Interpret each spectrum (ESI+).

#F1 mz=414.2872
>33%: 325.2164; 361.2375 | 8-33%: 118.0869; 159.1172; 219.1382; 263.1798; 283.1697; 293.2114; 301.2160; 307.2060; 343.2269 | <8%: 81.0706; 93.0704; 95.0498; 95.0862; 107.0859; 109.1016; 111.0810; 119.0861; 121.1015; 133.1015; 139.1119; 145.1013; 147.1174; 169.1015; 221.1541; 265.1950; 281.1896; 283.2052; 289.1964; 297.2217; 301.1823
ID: Fragments with one fitting formula: 159.1172 C12H15+, 145.1013 C11H13+, 119.0861 C9H11+, 118.0869 C5H12NO2+, 109.1016 C8H13+, 107.0859 C8H11+, 95.0862 C7H11+, 95.0498 C6H7O+, 93.0704 C7H9+, 81.0706 C6H9+. Ranked ion formulas (unconfirmed): C22H40NO6+ (90% of fragment height). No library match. Elutes at 7.1 min.

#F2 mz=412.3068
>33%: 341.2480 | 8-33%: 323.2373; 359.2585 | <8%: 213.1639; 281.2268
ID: [M+NH4]+ of C23H38O5; best candidate, uncertain: Norcholic acid, CC(CC(=O)O)C1CCC2C3C(O)CC4CC(O)CCC4(C)C3CC(O)C12C. Likely class: Steroids and steroid derivatives. (p = 0.53). Elutes at 7.0 min.
Candidates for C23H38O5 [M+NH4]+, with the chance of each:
  Norcholic acid, CC(CC(=O)O)C1CCC2C3C(O)CC4CC(O)CCC4(C)C3CC(O)C12C (0.53)
  CC(CCC(=O)O)C1CCC2C1C(O)CC1C2C(O)CC2CC(O)CCC21C (0.08)
  CC(CCC(=O)O)C1CCC2C3C(O)CC4CC(O)CCC4C3CC(O)C12C (0.05)
  Noravicholic acid, CC(CC(=O)O)C1C(O)CC2C3C(O)CC4CC(O)CCC4(C)C3CCC21C (0.04)
  CC(CCC(=O)O)C1C(O)CC2C1CCC1C2C(O)CC2CC(O)CCC21C (0.04)
  other (0.26)
Peak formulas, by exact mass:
  m/z 213.1639 C16H21+
  m/z 281.2268 C21H29+
  m/z 323.2373 C23H31O+ (H11NO4 lost)
  m/z 341.2480 C23H33O2+ (H9NO3 lost)
  m/z 359.2585 C23H35O3+ (2 H2O + NH3 lost)

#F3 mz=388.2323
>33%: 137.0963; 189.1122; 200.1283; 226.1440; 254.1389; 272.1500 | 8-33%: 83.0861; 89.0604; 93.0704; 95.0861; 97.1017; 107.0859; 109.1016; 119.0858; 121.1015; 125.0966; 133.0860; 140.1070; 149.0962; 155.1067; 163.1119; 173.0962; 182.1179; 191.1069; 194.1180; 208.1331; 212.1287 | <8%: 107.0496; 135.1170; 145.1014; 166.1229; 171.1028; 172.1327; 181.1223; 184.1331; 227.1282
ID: Ion formula probably C19H34NO7+. This ion alone may not settle the call. (p = 0.62). Elutes at 7.3 min.
Peak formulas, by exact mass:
  m/z 83.0861 C6H11+
  m/z 89.0604 C4H9O2+
  m/z 93.0704 C7H9+
  m/z 95.0861 C7H11+
  m/z 97.1017 C7H13+
  m/z 107.0496 C7H7O+
  m/z 107.0859 C8H11+
  m/z 109.1016 C8H13+
  m/z 119.0858 C9H11+
  m/z 121.1015 C9H13+
  m/z 125.0966 C8H13O+
  m/z 133.0860 C6H13O3+
  m/z 135.1170 C10H15+
  m/z 137.0963 C9H13O+
  m/z 140.1070 C8H14NO+
  m/z 145.1014 C11H13+
  m/z 149.0962 C10H13O+
  m/z 155.1067 C9H15O2+
  m/z 163.1119 C11H15O+
  m/z 166.1229 C10H16NO+
  m/z 171.1028 C9H15O3+
  m/z 173.0962 C12H13O+
  m/z 181.1223 C11H17O2+
  m/z 182.1179 C10H16NO2+
  m/z 184.1331 C10H18NO2+
  m/z 189.1122 C9H17O4+
  m/z 191.1069 C12H15O2+
  m/z 194.1180 C11H16NO2+
  m/z 200.1283 C10H18NO3+
  m/z 208.1331 C12H18NO2+
  m/z 212.1287 C11H18NO3+
  m/z 226.1440 C12H20NO3+
  m/z 227.1282 C12H19O4+
  m/z 254.1389 C13H20NO4+
  m/z 272.1500 C13H22NO5+

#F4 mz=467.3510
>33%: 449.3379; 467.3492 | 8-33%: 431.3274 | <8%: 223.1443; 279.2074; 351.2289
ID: Ion formula probably C26H47N2O5+. (p = 0.52). Elutes at 6.8 min.
Peak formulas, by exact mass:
  m/z 223.1443 C12H19N2O2+
  m/z 279.2074 C16H27N2O2+
  m/z 351.2289 C19H31N2O4+
  m/z 431.3274 C26H43N2O3+ (2 H2O lost)
  m/z 449.3379 C26H45N2O4+ (H2O lost)
  m/z 467.3492 C26H47N2O5+ precursor

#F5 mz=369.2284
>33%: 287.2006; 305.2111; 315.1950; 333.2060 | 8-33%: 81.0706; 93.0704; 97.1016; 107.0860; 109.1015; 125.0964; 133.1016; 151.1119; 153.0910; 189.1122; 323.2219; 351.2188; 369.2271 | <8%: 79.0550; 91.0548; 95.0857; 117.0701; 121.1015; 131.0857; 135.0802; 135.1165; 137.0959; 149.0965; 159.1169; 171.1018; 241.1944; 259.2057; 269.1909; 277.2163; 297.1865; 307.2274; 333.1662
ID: C20H33O6+; most likely C20H32O6 as [M+H]+. No structure assigned. (p = 0.80). Elutes at 7.2 min.
Peak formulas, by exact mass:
  m/z 79.0550 C6H7+
  m/z 81.0706 C6H9+
  m/z 91.0548 C7H7+
  m/z 93.0704 C7H9+
  m/z 95.0857 C7H11+
  m/z 97.1016 C7H13+
  m/z 107.0860 C8H11+
  m/z 109.1015 C8H13+
  m/z 117.0701 C9H9+
  m/z 121.1015 C9H13+
  m/z 125.0964 C8H13O+
  m/z 131.0857 C10H11+
  m/z 133.1016 C10H13+
  m/z 135.0802 C9H11O+
  m/z 135.1165 C10H15+
  m/z 137.0959 C9H13O+
  m/z 149.0965 C10H13O+
  m/z 151.1119 C10H15O+
  m/z 153.0910 C9H13O2+
  m/z 159.1169 C12H15+
  m/z 171.1018 C9H15O3+
  m/z 189.1122 C9H17O4+
  m/z 259.2057 C18H27O+
  m/z 269.1909 C19H25O+
  m/z 277.2163 C18H29O2+ (C2H4O4 lost)
  m/z 287.2006 C19H27O2+ (CH6O4 lost)
  m/z 297.1865 C20H25O2+ (H8O4 lost)
  m/z 305.2111 C19H29O3+ (CH2O2 + H2O lost)
  m/z 307.2274 C19H31O3+ (CH2O3 lost)
  m/z 315.1950 C20H27O3+ (3 H2O lost)
  m/z 323.2219 C19H31O4+ (CH2O2 lost)
  m/z 333.2060 C20H29O4+ (2 H2O lost)
  m/z 351.2188 C20H31O5+ (H2O lost)
  m/z 369.2271 C20H33O6+ precursor

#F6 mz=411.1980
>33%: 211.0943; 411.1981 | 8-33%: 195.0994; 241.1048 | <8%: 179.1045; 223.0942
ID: C19H32NaO8+; most likely C19H32O8 as [M+Na]+. No structure assigned. (p = 0.88). Elutes at 7.2 min.
Candidates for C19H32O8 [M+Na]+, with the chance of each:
  9-(8-carboxyoctanoyloxymethoxy)-9-oxononanoic acid, O=C(O)CCCCCCCC(=O)OCOC(=O)CCCCCCCC(=O)O (0.11)
  other (0.89)
Peak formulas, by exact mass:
  m/z 179.1045 C9H16NaO2+
  m/z 195.0994 C9H16NaO3+
  m/z 211.0943 C9H16NaO4+
  m/z 223.0942 C10H16NaO4+
  m/z 241.1048 C10H18NaO5+
  m/z 411.1981 C19H32NaO8+ precursor

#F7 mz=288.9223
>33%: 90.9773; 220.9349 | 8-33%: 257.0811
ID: Reads as inorganic or metal-containing ion. (p = 0.65). Elutes at 7.1 min.

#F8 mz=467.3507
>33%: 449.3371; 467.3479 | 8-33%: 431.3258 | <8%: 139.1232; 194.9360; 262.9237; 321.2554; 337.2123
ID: Ion formula probably C26H47N2O5+. (p = 0.52). Elutes at 7.3 min.
Peak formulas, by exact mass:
  m/z 139.1232 C8H15N2+
  m/z 321.2554 C19H33N2O2+
  m/z 337.2123 C18H29N2O4+
  m/z 449.3371 C26H45N2O4+ (H2O lost)
  m/z 467.3479 C26H47N2O5+ precursor

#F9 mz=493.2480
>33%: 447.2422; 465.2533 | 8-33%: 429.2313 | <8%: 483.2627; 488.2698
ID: Losses from the precursor: CO to 465.2533, CH2O2 to 447.2422, CH2O2 + H2O to 429.2313. Ranked ion formulas (unconfirmed): C23H41O9S+ (78% of fragment height). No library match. Elutes at 7.0 min.

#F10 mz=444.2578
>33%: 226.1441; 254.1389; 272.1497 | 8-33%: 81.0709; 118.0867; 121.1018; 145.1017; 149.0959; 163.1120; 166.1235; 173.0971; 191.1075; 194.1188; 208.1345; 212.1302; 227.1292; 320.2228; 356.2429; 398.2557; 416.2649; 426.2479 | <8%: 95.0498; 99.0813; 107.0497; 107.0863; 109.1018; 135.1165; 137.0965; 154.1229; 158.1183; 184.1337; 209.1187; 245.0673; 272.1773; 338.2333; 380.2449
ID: C22H38NO8+; most likely C22H37NO8 as [M+H]+. No structure assigned. (p = 0.74). Elutes at 7.0 min.
Peak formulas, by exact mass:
  m/z 81.0709 C6H9+
  m/z 95.0498 C6H7O+
  m/z 99.0813 C6H11O+
  m/z 107.0497 C7H7O+
  m/z 107.0863 C8H11+
  m/z 109.1018 C8H13+
  m/z 118.0867 C5H12NO2+
  m/z 121.1018 C9H13+
  m/z 135.1165 C10H15+
  m/z 137.0965 C9H13O+
  m/z 145.1017 C11H13+
  m/z 149.0959 C10H13O+
  m/z 154.1229 C9H16NO+
  m/z 158.1183 C8H16NO2+
  m/z 163.1120 C11H15O+
  m/z 166.1235 C10H16NO+
  m/z 173.0971 C12H13O+
  m/z 184.1337 C10H18NO2+
  m/z 191.1075 C12H15O2+
  m/z 194.1188 C11H16NO2+
  m/z 208.1345 C12H18NO2+
  m/z 209.1187 C12H17O3+
  m/z 212.1302 C11H18NO3+
  m/z 226.1441 C12H20NO3+
  m/z 227.1292 C12H19O4+
  m/z 245.0673 C10H13O7+
  m/z 254.1389 C13H20NO4+
  m/z 272.1497 C13H22NO5+
  m/z 320.2228 C19H30NO3+
  m/z 338.2333 C19H32NO4+
  m/z 356.2429 C19H34NO5+ (C3H4O3 lost)
  m/z 380.2449 C21H34NO5+ (CH2O2 + H2O lost)
  m/z 398.2557 C21H36NO6+ (CH2O2 lost)
  m/z 416.2649 C21H38NO7+ (CO lost)
  m/z 426.2479 C22H36NO7+ (H2O lost)

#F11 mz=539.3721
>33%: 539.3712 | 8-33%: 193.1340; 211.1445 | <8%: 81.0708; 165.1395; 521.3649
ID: Losses from the precursor: H2O to 521.3649. Fragments with one fitting formula: 165.1395 C10H17N2+. Ranked ion formulas (unconfirmed): C29H51N2O7+ (89% of fragment height); C30H47N6O3+ (97% of fragment height). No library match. Elutes at 6.9 min.

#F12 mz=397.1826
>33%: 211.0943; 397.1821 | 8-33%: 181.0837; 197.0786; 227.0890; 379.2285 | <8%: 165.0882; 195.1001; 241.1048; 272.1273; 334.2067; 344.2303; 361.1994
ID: Ranked ion formulas (unconfirmed): C16H33N2O5S2+ (82% of fragment height). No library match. Elutes at 6.7 min.

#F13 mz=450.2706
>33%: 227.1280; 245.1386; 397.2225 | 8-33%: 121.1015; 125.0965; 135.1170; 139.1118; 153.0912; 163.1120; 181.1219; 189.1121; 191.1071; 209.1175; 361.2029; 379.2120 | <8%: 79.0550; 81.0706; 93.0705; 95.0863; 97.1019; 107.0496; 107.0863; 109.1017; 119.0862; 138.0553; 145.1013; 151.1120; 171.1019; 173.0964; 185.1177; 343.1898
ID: Ion formula probably C21H40NO9+. Elutes at 6.6 min.
Peak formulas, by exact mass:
  m/z 79.0550 C6H7+
  m/z 81.0706 C6H9+
  m/z 93.0705 C7H9+
  m/z 95.0863 C7H11+
  m/z 97.1019 C7H13+
  m/z 107.0496 C7H7O+
  m/z 107.0863 C8H11+
  m/z 109.1017 C8H13+
  m/z 119.0862 C9H11+
  m/z 121.1015 C9H13+
  m/z 125.0965 C8H13O+
  m/z 135.1170 C10H15+
  m/z 139.1118 C9H15O+
  m/z 145.1013 C11H13+
  m/z 151.1120 C10H15O+
  m/z 153.0912 C9H13O2+
  m/z 163.1120 C11H15O+
  m/z 171.1019 C9H15O3+
  m/z 173.0964 C12H13O+
  m/z 185.1177 C10H17O3+
  m/z 189.1121 C9H17O4+
  m/z 191.1071 C12H15O2+
  m/z 209.1175 C12H17O3+
  m/z 227.1280 C12H19O4+
  m/z 245.1386 C12H21O5+
  m/z 361.2029 C21H29O5+ (H11NO4 lost)
  m/z 379.2120 C21H31O6+ (H9NO3 lost)
  m/z 397.2225 C21H33O7+ (2 H2O + NH3 lost)

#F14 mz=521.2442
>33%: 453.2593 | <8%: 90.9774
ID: Ranked ion formulas (unconfirmed): C21H37N4O11+ (76% of fragment height). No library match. Elutes at 7.2 min.

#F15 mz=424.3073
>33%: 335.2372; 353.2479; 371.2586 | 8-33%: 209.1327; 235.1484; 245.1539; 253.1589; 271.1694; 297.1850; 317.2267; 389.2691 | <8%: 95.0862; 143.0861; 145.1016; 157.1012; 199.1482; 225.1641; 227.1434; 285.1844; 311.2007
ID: [M+NH4]+ of C24H38O5; best candidate, uncertain: 7-Ketodeoxycholic acid, CC(CCC(=O)O)C1CCC2C3C(=O)CC4CC(O)CCC4(C)C3CC(O)C12C. (p = 0.66). Elutes at 7.0 min.
Candidates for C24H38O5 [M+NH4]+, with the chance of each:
  7-Ketodeoxycholic acid, CC(CCC(=O)O)C1CCC2C3C(=O)CC4CC(O)CCC4(C)C3CC(O)C12C (0.66)
  other (0.34)
Peak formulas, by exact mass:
  m/z 95.0862 C7H11+
  m/z 143.0861 C11H11+
  m/z 145.1016 C11H13+
  m/z 157.1012 C12H13+
  m/z 199.1482 C15H19+
  m/z 209.1327 C16H17+
  m/z 225.1641 C17H21+
  m/z 227.1434 C16H19O+
  m/z 311.2007 C21H27O2+
  m/z 335.2372 C24H31O+ (H11NO4 lost)
  m/z 353.2479 C24H33O2+ (H9NO3 lost)
  m/z 371.2586 C24H35O3+ (2 H2O + NH3 lost)
  m/z 389.2691 C24H37O4+ (H2O + NH3 lost)

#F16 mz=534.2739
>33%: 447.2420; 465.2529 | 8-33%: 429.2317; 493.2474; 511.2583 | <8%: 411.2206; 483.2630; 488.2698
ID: Ranked ion formulas (unconfirmed): C29H41KN3O4+ (91% of fragment height); C25H44NO9S+ (91% of fragment height). Top candidate: [M+K]+ of C29H41N3O4. Assuming C29H41KN3O4+: peaks explained: 493.2474 C27H38KN2O4+, 488.2698 C28H39KN3O2+, 465.2529 C26H38KN2O3+, 447.2420 C26H36KN2O2+, 429.2317 C26H34KN2O+, 411.2206 C26H32KN2+. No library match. Elutes at 7.2 min.

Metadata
Organism or sample type: Mus musculus
MS platform: Q Exactive
Preparation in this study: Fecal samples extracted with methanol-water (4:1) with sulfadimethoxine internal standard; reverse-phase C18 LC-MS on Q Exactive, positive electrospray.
Material: feces
Extract: methanol-water (4:1)
Health: healthy
Method: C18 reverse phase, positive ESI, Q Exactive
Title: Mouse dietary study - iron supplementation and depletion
